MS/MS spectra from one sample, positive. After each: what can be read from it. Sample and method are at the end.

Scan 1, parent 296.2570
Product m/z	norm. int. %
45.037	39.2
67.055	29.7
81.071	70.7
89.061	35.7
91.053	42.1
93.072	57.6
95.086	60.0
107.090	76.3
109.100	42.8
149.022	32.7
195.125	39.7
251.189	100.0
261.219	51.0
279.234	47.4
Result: Neutral losses: H2O + NH3 to 261.219. Tentative composition C18H34NO2+. RT = 4.9 min

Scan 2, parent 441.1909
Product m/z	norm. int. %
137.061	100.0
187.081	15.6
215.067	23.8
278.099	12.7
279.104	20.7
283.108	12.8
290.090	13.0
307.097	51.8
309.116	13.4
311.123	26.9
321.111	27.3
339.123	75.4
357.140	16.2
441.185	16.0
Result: Tentative composition C25H29O7+. RT = 4.9 min.
Possible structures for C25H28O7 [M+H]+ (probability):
- COc1cc(C2Oc3c(OC)cc(C=CC=O)cc3C2COC(=O)CC(C)C)ccc1O (0.38)
- something else (0.62)

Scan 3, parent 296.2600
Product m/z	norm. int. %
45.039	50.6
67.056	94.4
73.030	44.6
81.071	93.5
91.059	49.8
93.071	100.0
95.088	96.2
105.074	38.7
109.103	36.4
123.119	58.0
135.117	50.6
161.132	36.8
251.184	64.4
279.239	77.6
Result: Tentative composition C18H34NO2+. Much of the strong signal is not assigned to this ion. RT = 5.0 min

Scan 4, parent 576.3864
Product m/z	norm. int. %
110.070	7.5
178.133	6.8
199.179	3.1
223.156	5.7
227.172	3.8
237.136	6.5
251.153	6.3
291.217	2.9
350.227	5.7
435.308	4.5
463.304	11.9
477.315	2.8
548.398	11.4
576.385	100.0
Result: C29H50N7O5+; most likely C29H49N7O5 as [M+H]+. No structure assigned. Class: Carboxylic acids and derivatives. A better scan would help confirm this. RT = 5.1 min

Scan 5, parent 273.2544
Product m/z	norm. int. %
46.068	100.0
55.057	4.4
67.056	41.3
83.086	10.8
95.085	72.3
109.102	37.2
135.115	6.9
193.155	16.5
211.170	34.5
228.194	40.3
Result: Low-mass fragments fit 109.102 C8H13+, 83.086 C6H11+, 67.056 C5H7+. RT = 5.1 min

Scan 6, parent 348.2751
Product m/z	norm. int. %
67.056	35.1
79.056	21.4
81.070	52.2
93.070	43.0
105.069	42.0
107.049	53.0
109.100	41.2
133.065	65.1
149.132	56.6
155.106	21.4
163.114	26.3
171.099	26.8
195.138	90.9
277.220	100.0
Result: Tentative composition C18H38NO5+. RT = 5.2 min

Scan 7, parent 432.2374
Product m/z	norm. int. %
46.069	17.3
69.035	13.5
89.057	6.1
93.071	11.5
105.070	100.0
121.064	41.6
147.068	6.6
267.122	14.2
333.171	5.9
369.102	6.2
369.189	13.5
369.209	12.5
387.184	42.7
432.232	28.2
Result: Tentative composition C24H34NO6+. RT = 5.2 min

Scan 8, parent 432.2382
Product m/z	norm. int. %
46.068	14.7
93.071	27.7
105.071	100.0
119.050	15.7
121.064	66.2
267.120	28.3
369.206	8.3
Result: Tentative composition C24H34NO6+. RT = 5.2 min

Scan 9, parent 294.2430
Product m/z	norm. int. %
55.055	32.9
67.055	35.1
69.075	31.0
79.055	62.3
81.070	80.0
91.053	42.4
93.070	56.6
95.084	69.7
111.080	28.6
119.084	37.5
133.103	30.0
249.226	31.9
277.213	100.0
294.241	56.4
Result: The ion is C18H32NO2+. RT = 5.2 min

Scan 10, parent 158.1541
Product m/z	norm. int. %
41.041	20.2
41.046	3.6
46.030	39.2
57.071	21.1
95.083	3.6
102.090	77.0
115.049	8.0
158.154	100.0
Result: Tentative composition C9H20NO+. A better scan would help confirm this. RT = 5.2 min

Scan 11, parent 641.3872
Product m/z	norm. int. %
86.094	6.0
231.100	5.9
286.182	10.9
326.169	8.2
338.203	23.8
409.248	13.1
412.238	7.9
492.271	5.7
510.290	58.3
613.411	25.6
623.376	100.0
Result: Neutral losses: H2O to 623.376. Ranked ion formulas (unconfirmed): C33H54N4NaO7+ (score 0.21, explains 86%). RT = 5.2 min

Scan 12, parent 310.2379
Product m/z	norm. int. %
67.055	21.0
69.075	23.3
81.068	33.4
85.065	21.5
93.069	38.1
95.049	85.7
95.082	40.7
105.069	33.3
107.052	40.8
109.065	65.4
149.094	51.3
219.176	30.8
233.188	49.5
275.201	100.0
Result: Neutral losses: H2O + NH3 to 275.201, C3H9NO2 to 219.176. Tentative composition C18H32NO3+. RT = 5.3 min

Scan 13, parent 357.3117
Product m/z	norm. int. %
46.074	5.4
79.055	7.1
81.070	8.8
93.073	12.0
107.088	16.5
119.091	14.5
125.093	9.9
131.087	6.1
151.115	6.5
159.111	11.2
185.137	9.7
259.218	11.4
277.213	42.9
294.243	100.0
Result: Low-mass fragments fit 81.070 C6H9+, 79.055 C6H7+. RT = 5.3 min

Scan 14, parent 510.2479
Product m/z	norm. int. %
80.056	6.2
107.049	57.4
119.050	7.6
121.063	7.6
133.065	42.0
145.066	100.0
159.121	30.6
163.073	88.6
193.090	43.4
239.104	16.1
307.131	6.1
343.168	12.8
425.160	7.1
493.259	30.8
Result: Tentative composition C29H36NO7+. Class: Benzene and substituted derivatives. A better scan would help confirm this. RT = 5.4 min

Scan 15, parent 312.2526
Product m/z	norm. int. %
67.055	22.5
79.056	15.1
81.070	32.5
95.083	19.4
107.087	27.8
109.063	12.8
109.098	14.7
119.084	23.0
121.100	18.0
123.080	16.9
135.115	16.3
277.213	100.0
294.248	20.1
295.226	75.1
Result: Neutral losses: NH3 to 295.226, H2O + NH3 to 277.213. The ion is C18H34NO3+. RT = 5.4 min

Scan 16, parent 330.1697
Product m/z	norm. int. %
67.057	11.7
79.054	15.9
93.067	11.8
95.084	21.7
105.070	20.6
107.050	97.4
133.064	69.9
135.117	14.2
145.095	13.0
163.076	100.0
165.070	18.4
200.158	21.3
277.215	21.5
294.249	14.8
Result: [M+NH4]+ of C19H20O4; probably c1cc(OCC2CO2)ccc1Cc1ccc(OCC2CO2)cc1 or a near isomer. RT = 5.4 min.
Possible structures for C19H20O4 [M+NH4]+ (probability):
- c1cc(OCC2CO2)ccc1Cc1ccc(OCC2CO2)cc1 (0.42)
- c1ccc(OCC2CO2)c(Cc2ccccc2OCC2CO2)c1 (0.04)
- something else (0.54)

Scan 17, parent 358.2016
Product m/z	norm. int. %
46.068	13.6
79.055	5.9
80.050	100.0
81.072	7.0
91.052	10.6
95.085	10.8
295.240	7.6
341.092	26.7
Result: Tentative composition C21H28NO4+. RT = 5.4 min

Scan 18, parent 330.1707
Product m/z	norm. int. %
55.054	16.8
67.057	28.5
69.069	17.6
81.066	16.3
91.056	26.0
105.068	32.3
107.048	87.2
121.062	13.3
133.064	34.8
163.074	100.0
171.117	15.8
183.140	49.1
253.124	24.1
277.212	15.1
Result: [M+NH4]+ of C19H20O4; a weak lead is c1cc(OCC2CO2)ccc1Cc1ccc(OCC2CO2)cc1 or something close to it. A better scan would help confirm this. RT = 5.4 min.
Possible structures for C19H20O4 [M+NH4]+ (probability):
- c1cc(OCC2CO2)ccc1Cc1ccc(OCC2CO2)cc1 (0.15)
- something else (0.85)

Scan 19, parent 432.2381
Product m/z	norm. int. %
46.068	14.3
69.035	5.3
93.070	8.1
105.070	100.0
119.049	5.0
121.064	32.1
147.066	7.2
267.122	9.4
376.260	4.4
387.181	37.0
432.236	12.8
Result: Neutral losses: C2H7N to 387.181. Tentative composition C24H34NO6+. RT = 5.4 min

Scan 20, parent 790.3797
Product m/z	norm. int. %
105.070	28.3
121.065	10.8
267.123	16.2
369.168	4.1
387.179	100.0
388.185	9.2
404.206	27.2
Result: C44H56NO12+; most likely C22H26O6 as [2M+NH4]+. No structure assigned. Another ion of the same compound would help confirm this. RT = 5.4 min

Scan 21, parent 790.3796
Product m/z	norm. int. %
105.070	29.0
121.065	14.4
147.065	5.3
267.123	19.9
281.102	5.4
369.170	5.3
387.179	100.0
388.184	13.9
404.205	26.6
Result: C44H56NO12+; most likely C22H26O6 as [2M+NH4]+. No structure assigned. Another ion of the same compound would help confirm this. RT = 5.4 min

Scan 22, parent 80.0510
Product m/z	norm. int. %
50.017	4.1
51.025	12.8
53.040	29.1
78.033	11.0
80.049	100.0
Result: Neutral losses: HCN to 53.040. The ion is C5H6N+. RT = 5.5 min

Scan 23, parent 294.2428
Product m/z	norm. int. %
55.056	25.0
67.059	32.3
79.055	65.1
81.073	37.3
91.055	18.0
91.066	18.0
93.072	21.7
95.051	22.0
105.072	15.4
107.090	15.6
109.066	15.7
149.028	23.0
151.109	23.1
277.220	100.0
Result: Tentative composition C18H32NO2+. Much of the strong signal is not assigned to this ion. RT = 5.6 min

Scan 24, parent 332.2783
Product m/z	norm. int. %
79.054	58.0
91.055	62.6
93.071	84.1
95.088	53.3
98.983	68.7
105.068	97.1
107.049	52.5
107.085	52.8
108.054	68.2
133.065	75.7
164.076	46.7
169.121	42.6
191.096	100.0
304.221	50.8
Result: Tentative composition C18H38NO4+. A better scan would help confirm this. RT = 5.6 min

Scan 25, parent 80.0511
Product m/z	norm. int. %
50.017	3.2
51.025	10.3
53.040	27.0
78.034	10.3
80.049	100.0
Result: Neutral losses: HCN to 53.040. The ion is C5H6N+. RT = 5.6 min

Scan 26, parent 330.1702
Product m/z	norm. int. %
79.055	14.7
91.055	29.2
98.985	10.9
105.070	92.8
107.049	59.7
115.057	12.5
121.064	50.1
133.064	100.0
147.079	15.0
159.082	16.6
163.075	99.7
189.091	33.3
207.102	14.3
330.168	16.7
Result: [M+NH4]+ of C19H20O4; a weak lead is c1cc(OCC2CO2)ccc1Cc1ccc(OCC2CO2)cc1 or something close to it. Class: Benzene and substituted derivatives. RT = 5.6 min.
Possible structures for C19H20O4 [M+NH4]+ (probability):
- c1cc(OCC2CO2)ccc1Cc1ccc(OCC2CO2)cc1 (0.30)
- c1ccc(OCC2CO2)c(Cc2ccccc2OCC2CO2)c1 (0.12)
- c1ccc(OCC2CO2)c(Cc2ccc(OCC3CO3)cc2)c1 (0.07)
- something else (0.51)

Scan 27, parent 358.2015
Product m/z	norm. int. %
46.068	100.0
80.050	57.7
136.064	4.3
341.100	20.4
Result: Tentative composition C21H28NO4+. Much of the strong signal is not assigned to this ion. RT = 5.6 min

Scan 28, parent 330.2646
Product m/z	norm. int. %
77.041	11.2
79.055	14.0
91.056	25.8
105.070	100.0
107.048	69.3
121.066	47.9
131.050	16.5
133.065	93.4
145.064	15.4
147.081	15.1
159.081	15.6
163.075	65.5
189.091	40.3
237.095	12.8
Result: Tentative composition C18H36NO4+. RT = 5.6 min

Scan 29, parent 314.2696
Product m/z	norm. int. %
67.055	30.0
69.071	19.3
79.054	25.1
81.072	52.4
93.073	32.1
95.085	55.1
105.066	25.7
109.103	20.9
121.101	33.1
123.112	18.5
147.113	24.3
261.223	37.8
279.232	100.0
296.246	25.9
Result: Neutral losses: H2O + NH3 to 279.232. A weak lead: FA 18:2;O, C18H32O3, [M+NH4]+. RT = 5.7 min

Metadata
Source given for the study: unidentified soil organisms
Acquired on: TripleTOF 5600
Study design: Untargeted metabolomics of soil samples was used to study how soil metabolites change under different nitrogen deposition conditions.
Material: soil
Method: positive mode, TripleTOF 5600
Dataset: Nitrogen deposition soil samples
